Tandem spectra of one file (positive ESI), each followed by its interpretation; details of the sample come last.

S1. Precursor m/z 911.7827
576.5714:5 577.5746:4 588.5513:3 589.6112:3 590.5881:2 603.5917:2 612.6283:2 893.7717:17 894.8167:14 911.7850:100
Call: Best ion formula, uncertain: C57H103N2O6+. Another ion of the same compound would help confirm this. (p = 0.79). RT = 26.9 min.
Annotated peaks: m/z 576.5714 C38H74NO2+; m/z 588.5513 C42H70N+; m/z 590.5881 C39H76NO2+; m/z 612.6283 C39H82NO3+; m/z 893.7717 C57H101N2O5+ (H2O lost); m/z 911.7850 C57H103N2O6+ precursor

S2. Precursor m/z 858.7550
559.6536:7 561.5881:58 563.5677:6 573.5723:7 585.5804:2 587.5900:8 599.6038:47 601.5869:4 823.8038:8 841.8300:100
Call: Best ion formula, uncertain: C54H100NO6+. RT = 27.0 min

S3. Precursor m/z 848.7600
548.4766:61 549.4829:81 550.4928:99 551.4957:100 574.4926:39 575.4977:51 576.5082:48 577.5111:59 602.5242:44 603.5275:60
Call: Best ion formula, uncertain: C53H100NO6+. What was isolated is the M+2 isotope of that ion. RT = 27.2 min

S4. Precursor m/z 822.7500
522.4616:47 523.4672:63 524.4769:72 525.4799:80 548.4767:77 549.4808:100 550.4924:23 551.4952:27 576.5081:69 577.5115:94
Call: Best ion formula, uncertain: C51H100NO6+. A better scan would help confirm this. RT = 27.2 min

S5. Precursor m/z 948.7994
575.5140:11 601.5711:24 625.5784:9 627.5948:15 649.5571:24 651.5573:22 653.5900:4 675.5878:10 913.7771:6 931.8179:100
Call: Best ion formula, uncertain: C61H106NO6+. Much of the strong signal is not assigned to this ion. RT = 27.2 min

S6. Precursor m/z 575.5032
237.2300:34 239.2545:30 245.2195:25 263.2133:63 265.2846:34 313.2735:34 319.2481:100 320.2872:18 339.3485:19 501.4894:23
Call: The ion is C37H67O4+. A better scan would help confirm this. RT = 27.3 min

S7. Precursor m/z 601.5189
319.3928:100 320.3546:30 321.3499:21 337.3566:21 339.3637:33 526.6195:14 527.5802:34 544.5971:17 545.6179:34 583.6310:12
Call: Best ion formula, uncertain: C39H69O4+. A better scan would help confirm this. RT = 27.3 min

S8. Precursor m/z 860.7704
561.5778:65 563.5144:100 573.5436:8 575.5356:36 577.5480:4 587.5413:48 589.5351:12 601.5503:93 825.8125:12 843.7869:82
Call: The ion is C54H102NO6+. A better scan would help confirm this. RT = 27.5 min

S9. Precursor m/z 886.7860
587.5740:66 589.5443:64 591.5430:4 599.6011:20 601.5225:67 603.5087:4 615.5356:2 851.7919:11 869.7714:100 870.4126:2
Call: The ion is C56H104NO6+. Class: Glycerolipids. (p = 0.95). RT = 27.5 min.
Annotated peaks: m/z 587.5740 C40H75O2+; m/z 589.5443 C38H71NO3+•; m/z 601.5225 C39H69O4+

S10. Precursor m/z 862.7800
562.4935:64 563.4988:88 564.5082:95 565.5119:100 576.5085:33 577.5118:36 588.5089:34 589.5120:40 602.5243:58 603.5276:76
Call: Best ion formula, uncertain: C54H102NO6+. What was isolated is the M+2 isotope of that ion. RT = 27.5 min

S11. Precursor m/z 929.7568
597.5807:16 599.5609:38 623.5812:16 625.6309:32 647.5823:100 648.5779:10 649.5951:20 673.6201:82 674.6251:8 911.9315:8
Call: The ion is C59H102NaO6+. A better scan would help confirm this. RT = 27.6 min

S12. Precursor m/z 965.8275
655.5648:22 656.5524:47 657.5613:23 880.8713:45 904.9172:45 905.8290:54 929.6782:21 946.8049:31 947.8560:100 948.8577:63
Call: Best ion formula, uncertain: C61H109N2O6+. Another ion of the same compound would help confirm this. RT = 27.6 min

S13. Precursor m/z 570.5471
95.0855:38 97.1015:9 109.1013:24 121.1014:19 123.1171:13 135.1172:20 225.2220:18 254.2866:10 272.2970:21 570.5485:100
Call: Fragments with one fitting formula: 135.1172 C10H15+, 123.1171 C9H15+, 121.1014 C9H13+, 109.1013 C8H13+, 97.1015 C7H13+, 95.0855 C7H11+. Formula: undetermined. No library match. RT = 27.6 min

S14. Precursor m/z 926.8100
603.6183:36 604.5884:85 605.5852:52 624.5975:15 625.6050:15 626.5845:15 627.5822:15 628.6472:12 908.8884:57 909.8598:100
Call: The ion is C59H106NO6+. What was isolated is the M+2 isotope of that ion. RT = 27.7 min

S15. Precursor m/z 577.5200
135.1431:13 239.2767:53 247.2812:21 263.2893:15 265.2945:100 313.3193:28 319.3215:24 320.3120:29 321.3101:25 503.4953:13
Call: The ion is C37H69O4+. A better scan would help confirm this. RT = 27.7 min

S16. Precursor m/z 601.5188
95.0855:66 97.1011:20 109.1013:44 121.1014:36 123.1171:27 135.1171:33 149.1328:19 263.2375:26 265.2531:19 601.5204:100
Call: Best ion formula, uncertain: C39H69O4+. (p = 0.85). RT = 27.7 min.
Annotated peaks: m/z 95.0855 C7H11+; m/z 97.1011 C7H13+; m/z 109.1013 C8H13+; m/z 121.1014 C9H13+; m/z 123.1171 C9H15+; m/z 135.1171 C10H15+; m/z 149.1328 C11H17+; m/z 263.2375 C18H31O+; m/z 265.2531 C18H33O+; m/z 601.5204 C39H69O4+ precursor

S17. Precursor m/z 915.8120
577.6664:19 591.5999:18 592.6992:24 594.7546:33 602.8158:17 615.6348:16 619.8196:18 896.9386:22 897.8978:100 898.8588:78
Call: Best ion formula, uncertain: C57H107N2O6+. Another ion of the same compound would help confirm this. RT = 27.8 min

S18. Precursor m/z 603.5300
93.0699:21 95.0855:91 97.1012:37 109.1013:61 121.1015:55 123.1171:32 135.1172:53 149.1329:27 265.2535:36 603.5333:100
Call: Tentative formulas, best first: C34H71N2O6+ 0.66. Under C34H71N2O6+: main product ions: 265.2535 C18H33O+, 149.1329 C11H17+, 135.1172 C10H15+, 123.1171 C9H15+, 121.1015 C9H13+, 109.1013 C8H13+, 97.1012 C7H13+, 95.0855 C7H11+, 93.0699 C7H9+. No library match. RT = 27.8 min

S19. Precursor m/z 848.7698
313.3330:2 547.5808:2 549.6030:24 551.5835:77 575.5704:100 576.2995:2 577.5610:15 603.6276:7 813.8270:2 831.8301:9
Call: The ion is C53H102NO6+. A better scan would help confirm this. RT = 27.8 min

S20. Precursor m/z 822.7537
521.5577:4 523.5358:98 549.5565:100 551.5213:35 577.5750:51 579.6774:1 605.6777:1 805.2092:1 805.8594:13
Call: The ion is C51H100NO6+. A better scan would help confirm this. RT = 27.8 min

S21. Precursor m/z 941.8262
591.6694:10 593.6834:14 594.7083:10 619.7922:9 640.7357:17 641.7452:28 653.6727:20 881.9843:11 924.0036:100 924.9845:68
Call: The ion is C59H109N2O6+. Another ion of the same compound would help confirm this. RT = 27.8 min

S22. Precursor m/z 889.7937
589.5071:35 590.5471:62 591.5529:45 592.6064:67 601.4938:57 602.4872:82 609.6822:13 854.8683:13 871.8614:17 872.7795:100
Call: Best ion formula, uncertain: C55H105N2O6+. Another ion of the same compound would help confirm this. RT = 27.8 min

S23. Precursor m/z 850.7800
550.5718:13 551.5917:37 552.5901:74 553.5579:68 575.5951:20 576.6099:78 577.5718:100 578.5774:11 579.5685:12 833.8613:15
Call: Best ion formula, uncertain: C53H102NO6+. What was isolated is the M+2 isotope of that ion. RT = 27.8 min

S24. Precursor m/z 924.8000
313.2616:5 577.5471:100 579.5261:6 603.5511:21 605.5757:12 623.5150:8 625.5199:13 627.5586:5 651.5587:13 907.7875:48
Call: The ion is C59H106NO6+. A better scan would help confirm this. RT = 27.9 min

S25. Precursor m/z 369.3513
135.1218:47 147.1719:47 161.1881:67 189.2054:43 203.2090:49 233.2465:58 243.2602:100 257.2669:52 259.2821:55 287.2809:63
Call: Best ion formula, uncertain: C27H45+. A better scan would help confirm this. Much of the strong signal is not assigned to this ion. RT = 27.9 min

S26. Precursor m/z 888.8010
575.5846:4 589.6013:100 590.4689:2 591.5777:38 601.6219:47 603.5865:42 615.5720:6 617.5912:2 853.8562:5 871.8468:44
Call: The ion is C56H106NO6+. A better scan would help confirm this. RT = 27.9 min

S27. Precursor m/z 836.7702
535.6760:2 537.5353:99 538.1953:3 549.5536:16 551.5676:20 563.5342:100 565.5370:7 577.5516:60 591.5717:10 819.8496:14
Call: Best ion formula, uncertain: C52H102NO6+. A better scan would help confirm this. RT = 27.9 min

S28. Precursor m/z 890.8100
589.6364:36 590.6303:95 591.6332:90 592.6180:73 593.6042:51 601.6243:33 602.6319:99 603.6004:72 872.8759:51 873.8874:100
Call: Best ion formula, uncertain: C56H106NO6+. What was isolated is the M+2 isotope of that ion. RT = 28.0 min

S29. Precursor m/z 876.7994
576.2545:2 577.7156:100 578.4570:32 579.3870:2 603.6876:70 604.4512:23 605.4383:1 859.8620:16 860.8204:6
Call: The ion is C55H106NO6+. A better scan would help confirm this. RT = 28.1 min

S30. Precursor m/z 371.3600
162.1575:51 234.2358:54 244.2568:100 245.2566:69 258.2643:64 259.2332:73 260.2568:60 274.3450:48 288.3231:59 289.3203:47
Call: Formula: undetermined. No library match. RT = 28.1 min

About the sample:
Species: Homo sapiens
MS platform: LTQ Velos ETD
Study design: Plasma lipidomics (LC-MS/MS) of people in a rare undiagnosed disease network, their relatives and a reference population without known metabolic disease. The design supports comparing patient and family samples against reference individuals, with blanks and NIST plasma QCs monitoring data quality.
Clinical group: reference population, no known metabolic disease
Material: blood plasma
Method: LC-MS/MS lipidomics positive mode
Title: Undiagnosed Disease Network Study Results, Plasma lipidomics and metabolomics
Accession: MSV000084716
